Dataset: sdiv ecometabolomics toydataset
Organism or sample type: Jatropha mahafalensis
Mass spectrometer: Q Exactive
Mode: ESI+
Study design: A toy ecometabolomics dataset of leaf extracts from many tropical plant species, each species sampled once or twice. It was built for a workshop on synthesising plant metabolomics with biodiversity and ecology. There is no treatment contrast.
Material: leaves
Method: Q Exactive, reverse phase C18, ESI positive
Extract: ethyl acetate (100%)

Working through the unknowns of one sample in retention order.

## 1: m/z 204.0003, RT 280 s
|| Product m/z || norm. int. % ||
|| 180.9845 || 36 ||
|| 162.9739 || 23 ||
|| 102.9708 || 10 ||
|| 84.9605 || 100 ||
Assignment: Likely inorganic or metal-containing ion.

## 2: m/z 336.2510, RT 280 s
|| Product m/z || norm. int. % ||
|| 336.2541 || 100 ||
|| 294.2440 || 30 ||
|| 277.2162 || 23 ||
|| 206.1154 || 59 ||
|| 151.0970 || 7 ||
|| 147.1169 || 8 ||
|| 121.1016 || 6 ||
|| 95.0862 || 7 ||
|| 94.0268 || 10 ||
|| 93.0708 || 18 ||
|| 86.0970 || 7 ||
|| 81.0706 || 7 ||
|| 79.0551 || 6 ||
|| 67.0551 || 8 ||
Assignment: Ion C18H35NNaO3+, likely [M+Na]+ of C18H35NO3; structure open. This scan alone may not settle the call.
Annotated peaks: 336.2541 C18H35NNaO3+ (precursor); 294.2440 C18H32NO2+ (loss of H3NaO); 206.1154 C10H17NNaO2+ (loss of C8H18O); 147.1169 C11H15+ (loss of C7H20NNaO3); 95.0862 C7H11+; 94.0268 C3H5NNaO+; 93.0708 C7H9+; 86.0970 C5H12N+; 81.0706 C6H9+; 79.0551 C6H7+; 67.0551 C5H7+

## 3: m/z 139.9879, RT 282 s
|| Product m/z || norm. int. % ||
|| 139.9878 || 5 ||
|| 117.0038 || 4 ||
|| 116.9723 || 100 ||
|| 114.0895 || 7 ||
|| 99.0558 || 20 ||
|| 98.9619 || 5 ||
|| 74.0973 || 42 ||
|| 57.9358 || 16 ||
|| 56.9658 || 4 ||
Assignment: Likely inorganic or metal-containing ion. This scan alone may not settle the call.
